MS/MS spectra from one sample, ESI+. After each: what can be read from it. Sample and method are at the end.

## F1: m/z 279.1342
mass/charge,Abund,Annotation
279.134,100,C14H19N2O4+ (precursor)
262.129,65,
246.076,45,
200.071,38,C12H10NO2+ loss of C2H9NO2
116.071,31,C5H10NO2+
136.076,29,C8H10NO+
221.092,29,C11H13N2O3+ loss of C3H6O
120.081,28,
244.118,25,
175.087,23,C10H11N2O+
Call: Likely formula C14H18N2O4 ([M+H]+, ion C14H19N2O4+). Likely class: Carboxylic acids and derivatives. Confidence 0.97. Observed at 0.8 min.

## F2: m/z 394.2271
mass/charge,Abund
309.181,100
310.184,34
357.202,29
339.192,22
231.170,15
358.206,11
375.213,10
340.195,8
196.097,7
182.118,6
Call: Tentative composition C17H33N2O8+. The selected precursor is its M+1 isotope peak. Confidence 0.55. Observed at 0.8 min.

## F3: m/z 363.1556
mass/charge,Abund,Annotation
187.144,100,
152.057,90,
315.134,46,C17H19N2O4+ loss of CH4O2
215.139,26,C10H19N2O3+
345.166,26,
327.155,23,
279.134,23,C14H19N2O4+ loss of C4H4O2
230.139,21,
129.102,20,
363.156,19,C18H23N2O6+ (precursor)
Call: Tentative composition C18H23N2O6+. This ion alone may not settle the call. Confidence 0.55. Observed at 0.9 min.

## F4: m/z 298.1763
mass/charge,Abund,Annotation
167.154,100,C10H19N2+
195.149,71,C11H19N2O+
223.144,64,C12H19N2O2+ loss of C2H5NO2
298.176,43,C14H24N3O4+ (precursor)
201.124,40,C9H17N2O3+ loss of C5H7NO
129.102,8,
110.071,7,C5H8N3+
168.158,6,
211.144,5,C11H19N2O2+ loss of C3H5NO2
196.153,5,
Call: Tentative composition C14H24N3O4+. Confidence 0.52. Observed at 0.9 min.

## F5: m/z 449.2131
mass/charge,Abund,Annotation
449.215,100,C20H29N6O6+ (precursor)
286.151,61,C11H20N5O4+
330.214,33,
268.141,13,C11H18N5O3+
182.081,9,C9H12NO3+
129.102,8,
251.114,7,C11H15N4O3+
209.092,6,C10H13N2O3+
249.124,5,C13H17N2O3+
364.187,5,C18H26N3O5+ loss of C2H3N3O
Call: Likely formula C20H28N6O6 ([M+H]+, ion C20H29N6O6+). Confidence 0.84. Observed at 0.9 min.

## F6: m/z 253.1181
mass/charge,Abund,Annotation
236.056,100,
166.086,46,C9H12NO2+ loss of C3H5NO2
208.061,23,C10H10NO4+ loss of C2H7N
120.081,20,
207.113,14,C11H15N2O2+ loss of CH2O2
253.116,7,C12H17N2O4+ (precursor)
206.118,4,
236.092,4,C12H14NO4+ loss of NH3
235.108,4,
180.066,3,
Call: Tentative composition C12H17N2O4+. This spectrum alone may not be enough to confirm it. Confidence 0.60. Observed at 0.9 min.
Ranked candidates for C12H16N2O4 [M+H]+: H-Phe-Ser-OH, NC(Cc1ccccc1)C(=O)NC(CO)C(=O)O 32%; not listed 68%

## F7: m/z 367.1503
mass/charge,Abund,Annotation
229.097,100,C13H13N2O2+
332.113,57,C17H18NO6+ loss of H2O + NH3
188.071,39,C11H10NO2+
349.140,33,C17H21N2O6+ loss of H2O
276.123,27,C15H18NO4+ loss of C2H5NO3
258.113,23,C15H16NO3+
331.129,20,C17H19N2O5+ loss of 2 H2O
202.086,14,C12H12NO2+
144.081,13,C10H10N+
156.081,13,C11H10N+
Call: Likely 1-beta-D-Glucopyranosyl-L-tryptophan, NC(Cc1cn(C2OC(CO)C(O)C(O)C2O)c2ccccc12)C(=O)O or a close isomer (C17H22N2O7, [M+H]+). Confidence 0.84. Observed at 1.0 min.
Ranked candidates for C17H22N2O7 [M+H]+: Tryptophan 2-C-mannoside, NC(Cc1c(C2OC(CO)C(O)C(O)C2O)[nH]c2ccccc12)C(=O)O 30%; 1-beta-D-Glucopyranosyl-L-tryptophan, NC(Cc1cn(C2OC(CO)C(O)C(O)C2O)c2ccccc12)C(=O)O 22%; O=C(O)C1Cc2c([nH]c3ccccc23)C(C(O)C(O)C(O)C(O)CO)N1 3%; not listed 45%

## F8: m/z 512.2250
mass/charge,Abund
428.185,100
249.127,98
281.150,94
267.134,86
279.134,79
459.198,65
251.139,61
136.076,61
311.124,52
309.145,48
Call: Neutral losses: C8H13NO5 to 309.145. Fragments with one fitting formula: 136.076 C8H10NO+. Commonly read as 136.076 (tyrosine immonium), though other structures fit. Observed at 1.0 min.

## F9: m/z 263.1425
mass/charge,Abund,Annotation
150.059,100,C5H12NO2S+
263.141,25,C11H23N2O3S+ (precursor)
169.134,13,C9H17N2O+ loss of C2H6O2S
133.032,12,C5H9O2S+
217.137,8,C10H21N2OS+ loss of CH2O2
166.087,8,C9H12NO2+ loss of C2H11NOS
104.053,8,C4H10NS+
215.139,6,C10H19N2O3+ loss of CH4S
120.081,6,
129.102,6,
Call: Tentatively H-Ile-Met-OH, CCC(C)C(N)C(=O)NC(CCSC)C(=O)O or a related isomer (C11H22N2O3S, [M+H]+). Likely class: Carboxylic acids and derivatives. Confidence 0.58. Observed at 1.0 min.

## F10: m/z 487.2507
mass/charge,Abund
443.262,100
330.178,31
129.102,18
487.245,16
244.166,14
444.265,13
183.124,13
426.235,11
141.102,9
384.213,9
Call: Neutral losses: CO2 to 443.262. Fragments with one fitting formula: 141.102 C7H13N2O+. Observed at 1.0 min.

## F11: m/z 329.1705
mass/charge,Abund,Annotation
249.160,100,C14H21N2O2+ loss of CH4O4
116.071,49,C5H10NO2+
217.119,46,C9H17N2O4+
329.170,34,C15H25N2O6+ (precursor)
166.087,33,C9H12NO2+
232.134,32,C14H18NO2+ loss of CH7NO4
140.107,29,C8H14NO+
129.102,29,
183.149,28,C10H19N2O+
221.165,27,C13H21N2O+
Call: Tentative composition C15H25N2O6+. This spectrum alone may not be enough to confirm it. Confidence 0.61. Observed at 1.0 min.

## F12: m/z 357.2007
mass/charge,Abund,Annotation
309.181,100,C16H25N2O4+ loss of CH4O2
232.145,99,
233.148,35,
183.149,31,C10H19N2O+
276.135,24,
133.061,24,C4H9N2O3+
263.176,18,C15H23N2O2+ loss of C2H6O4
129.102,18,
164.107,17,C10H14NO+
150.092,16,C9H12NO+
Call: Likely formula C17H28N2O6 ([M+H]+, ion C17H29N2O6+). This scan alone may not settle the call. Confidence 0.70. Observed at 1.1 min.

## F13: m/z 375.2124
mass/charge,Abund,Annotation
309.181,100,C16H25N2O4+ loss of CH6O3
217.082,32,C8H13N2O5+
245.077,17,C9H13N2O6+
129.102,16,
339.192,15,C17H27N2O5+ loss of 2 H2O
357.202,11,C17H29N2O6+ loss of H2O
231.171,11,C11H23N2O3+
310.185,11,
132.102,10,C6H14NO2+
199.072,9,C8H11N2O4+
Call: Likely formula C17H30N2O7 ([M+H]+, ion C17H31N2O7+). Confidence 0.77. Observed at 1.1 min.

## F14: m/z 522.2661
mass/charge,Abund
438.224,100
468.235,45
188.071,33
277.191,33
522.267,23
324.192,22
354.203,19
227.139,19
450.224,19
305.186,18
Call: Neutral losses: 3 H2O to 468.235. Observed at 1.1 min.

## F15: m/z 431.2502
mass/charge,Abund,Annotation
239.139,100,C12H19N2O3+
387.261,68,C18H35N4O5+ loss of CO2
212.140,59,C10H18N3O2+
129.102,55,
221.129,47,C12H17N2O2+
155.118,45,C8H15N2O+
147.077,36,C5H11N2O3+
274.176,31,C12H24N3O4+
343.234,25,C16H31N4O4+ loss of C3H4O3
256.166,23,C12H22N3O3+
Call: Likely formula C19H34N4O7 ([M+H]+, ion C19H35N4O7+). Confidence 0.85. Observed at 1.1 min.

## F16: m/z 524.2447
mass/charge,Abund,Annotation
440.203,100,C20H30N3O8+ loss of CH8O4
229.155,99,C11H21N2O3+
187.144,71,C9H19N2O2+
261.145,56,C11H21N2O5+
243.134,52,C11H19N2O4+
215.139,51,C10H19N2O3+
309.109,45,
295.093,40,
257.150,36,C12H21N2O4+
396.177,35,C18H26N3O7+
Call: Likely formula C21H37N3O12 ([M+H]+, ion C21H38N3O12+). This scan alone may not settle the call. Confidence 0.83. Observed at 1.1 min.

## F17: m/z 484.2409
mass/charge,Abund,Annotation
364.198,100,C17H26N5O4+
484.241,25,C21H34N5O8+ (precursor)
261.124,22,C14H17N2O3+
365.202,10,
448.220,7,C21H30N5O6+ loss of 2 H2O
322.188,7,C15H24N5O3+
346.188,6,C17H24N5O3+
329.161,5,
217.130,4,C8H17N4O3+
231.171,4,
Call: Tentative composition C21H34N5O8+. Confidence 0.71. Observed at 1.1 min.

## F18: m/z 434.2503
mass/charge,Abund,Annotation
434.250,100,C19H36N3O8+ (precursor)
147.113,48,C6H15N2O2+
189.076,33,C8H13O5+
242.139,25,C12H20NO4+
130.086,22,C6H12NO2+
129.102,22,
231.171,21,C11H23N2O3+
245.096,16,
225.124,12,C11H17N2O3+
342.203,11,C16H28N3O5+ loss of C3H8O3
Call: Likely formula C19H35N3O8 ([M+H]+, ion C19H36N3O8+). Confidence 0.87. Observed at 1.1 min.

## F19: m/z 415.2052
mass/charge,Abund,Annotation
415.205,100,C17H32N2NaO8+ (precursor)
331.129,49,
295.163,18,C13H24N2NaO4+
371.241,14,
253.153,13,C11H22N2NaO3+
129.102,10,
379.185,10,
256.116,9,C10H19NNaO5+
136.076,9,C8H10NO+
332.133,8,
Call: Likely formula C17H32N2O8 ([M+Na]+, ion C17H32N2NaO8+). Likely class: Carboxylic acids and derivatives. Confidence 0.89. Observed at 1.1 min.

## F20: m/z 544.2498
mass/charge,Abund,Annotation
281.150,100,C14H21N2O4+
251.139,55,C13H19N2O3+
279.134,55,C14H19N2O4+
460.208,44,C23H30N3O7+ loss of CH8O4
297.145,31,C14H21N2O5+
265.119,29,C13H17N2O4+
235.108,27,C12H15N2O3+
309.144,25,C15H21N2O5+
299.160,24,C14H23N2O5+
173.129,24,C8H17N2O2+
Call: Tentative composition C24H38N3O11+. Confidence 0.55. Observed at 1.1 min.

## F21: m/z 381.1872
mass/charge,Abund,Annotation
219.134,100,C9H19N2O4+
243.134,75,C11H19N2O4+
173.129,59,C8H17N2O2+
261.145,45,C11H21N2O5+
132.102,44,C6H14NO2+
197.129,43,C10H17N2O2+
297.145,42,C14H21N2O5+ loss of CH8O4
201.123,26,C9H17N2O3+
102.055,17,C4H8NO2+
215.139,11,C10H19N2O3+
Call: Likely formula C15H28N2O9 ([M+H]+, ion C15H29N2O9+). Likely class: Carboxylic acids and derivatives. Confidence 0.90. Observed at 1.1 min.

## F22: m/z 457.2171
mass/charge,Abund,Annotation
373.176,100,C20H25N2O5+ loss of CH8O4
421.197,27,C21H29N2O7+ loss of 2 H2O
403.187,18,C21H27N2O6+ loss of 3 H2O
373.141,17,C19H21N2O6+ loss of C2H12O3
295.166,12,C15H23N2O4+
260.092,11,
374.180,11,
136.076,7,C8H10NO+
277.119,5,C14H17N2O4+
164.107,5,C10H14NO+
Call: Likely formula C21H32N2O9 ([M+H]+, ion C21H33N2O9+). Confidence 0.86. Observed at 1.2 min.

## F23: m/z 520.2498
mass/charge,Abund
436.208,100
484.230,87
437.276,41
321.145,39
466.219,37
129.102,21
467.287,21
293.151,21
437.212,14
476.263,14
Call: Neutral losses: 2 H2O to 484.230, 3 H2O to 466.219. Observed at 1.2 min.

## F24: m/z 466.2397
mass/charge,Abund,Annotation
229.155,100,C11H21N2O3+
187.144,55,C9H19N2O2+
215.139,40,C10H19N2O3+
257.150,34,C12H21N2O4+
239.139,26,C12H19N2O3+
211.144,22,C11H19N2O2+
203.139,21,C9H19N2O3+
313.176,20,C15H25N2O5+
382.198,11,C18H28N3O6+ loss of CH8O4
116.071,10,C5H10NO2+
Call: Tentative composition C19H36N3O10+. Confidence 0.64. Observed at 1.2 min.

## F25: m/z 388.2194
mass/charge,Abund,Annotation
274.188,100,C11H24N5O3+
388.220,41,C16H30N5O6+ (precursor)
175.119,22,C6H15N4O2+
289.151,17,C11H21N4O5+ loss of C5H9NO
275.191,8,
267.132,6,
158.093,5,C6H12N3O2+
257.161,4,C11H21N4O3+
243.134,4,C11H19N2O4+
187.108,4,C8H15N2O3+
Call: Likely formula C16H29N5O6 ([M+H]+, ion C16H30N5O6+). Confidence 0.71. Observed at 1.3 min.

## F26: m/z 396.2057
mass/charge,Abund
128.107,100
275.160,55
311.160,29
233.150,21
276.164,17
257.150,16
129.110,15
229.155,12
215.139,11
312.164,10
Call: Fragments with one fitting formula: 128.107 C7H14NO+. Observed at 1.3 min.

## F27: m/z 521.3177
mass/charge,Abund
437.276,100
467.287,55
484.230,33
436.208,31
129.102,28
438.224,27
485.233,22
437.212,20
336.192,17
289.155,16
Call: Neutral losses: 3 H2O to 467.287. Observed at 1.3 min.

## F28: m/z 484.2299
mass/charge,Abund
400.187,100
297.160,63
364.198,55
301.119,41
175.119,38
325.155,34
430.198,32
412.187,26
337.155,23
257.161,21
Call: Neutral losses: 3 H2O to 430.198. Observed at 1.3 min.

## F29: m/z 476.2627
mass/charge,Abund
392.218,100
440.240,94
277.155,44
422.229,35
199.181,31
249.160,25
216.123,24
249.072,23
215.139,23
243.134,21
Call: Not annotated. Observed at 1.3 min.

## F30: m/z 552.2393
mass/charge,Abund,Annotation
468.198,100,C21H30N3O9+ loss of CH8O4
337.103,67,
349.103,64,
132.102,53,C6H14NO2+
309.108,51,
243.134,36,C11H19N2O4+
263.139,34,C14H19N2O3+
498.209,30,C22H32N3O10+ loss of 3 H2O
257.150,27,C12H21N2O4+
450.188,25,C21H28N3O8+
Call: Likely formula C22H37N3O13 ([M+H]+, ion C22H38N3O13+). This scan alone may not settle the call. Confidence 0.79. Observed at 1.3 min.

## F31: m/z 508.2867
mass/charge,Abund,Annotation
324.167,100,C14H22N5O4+
277.191,88,C16H25N2O2+
235.119,76,C11H15N4O2+
424.245,66,
305.186,64,C17H25N2O3+
307.202,53,C17H27N2O3+
325.212,52,C17H29N2O4+
454.256,46,C23H32N7O3+ loss of 3 H2O
230.139,36,C11H20NO4+
306.157,34,C14H20N5O3+
Call: Likely formula C23H37N7O6 ([M+H]+, ion C23H38N7O6+). This scan alone may not settle the call. Confidence 0.79. Observed at 1.3 min.
Ranked candidates for C23H37N7O6 [M+H]+: CC(C)CC(NC(=O)C(C)N)C(=O)N1CCCC1C(=O)NC(Cc1c[nH]cn1)C(=O)NC(C)C(=O)O 13%; not listed 87%

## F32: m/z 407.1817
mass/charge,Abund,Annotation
389.171,100,C20H25N2O6+ loss of H2O
263.139,21,C14H19N2O3+
214.108,16,C10H16NO4+
390.175,12,
136.076,11,C8H10NO+
196.097,9,C10H14NO3+
129.102,8,
182.081,8,C9H12NO3+
175.119,7,
231.134,7,C10H19N2O4+
Call: Likely formula C20H26N2O7 ([M+H]+, ion C20H27N2O7+). Confidence 0.70. Observed at 1.3 min.

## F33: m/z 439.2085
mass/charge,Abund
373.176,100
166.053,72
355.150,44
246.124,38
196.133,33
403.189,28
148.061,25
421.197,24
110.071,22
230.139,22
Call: Neutral losses: H2O to 421.197, 2 H2O to 403.189. Fragments with one fitting formula: 148.061 C5H10NO4+, 110.071 C5H8N3+. Commonly read as 110.071 (histidine immonium), though other structures fit. Observed at 1.3 min.

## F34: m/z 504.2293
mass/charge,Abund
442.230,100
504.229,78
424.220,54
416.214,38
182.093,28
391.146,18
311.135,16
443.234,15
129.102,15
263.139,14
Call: Not annotated. Observed at 1.3 min.

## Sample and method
Species: Methylibium sp. YR605
MS platform: Q Exactive
Medium: R2A
Material: culture supernatant
Extract: methanol-water (1:1)
Strain: Methylibium sp. YR605
Method: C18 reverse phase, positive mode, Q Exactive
Title: Populus trees 153 microbial isolates
MassIVE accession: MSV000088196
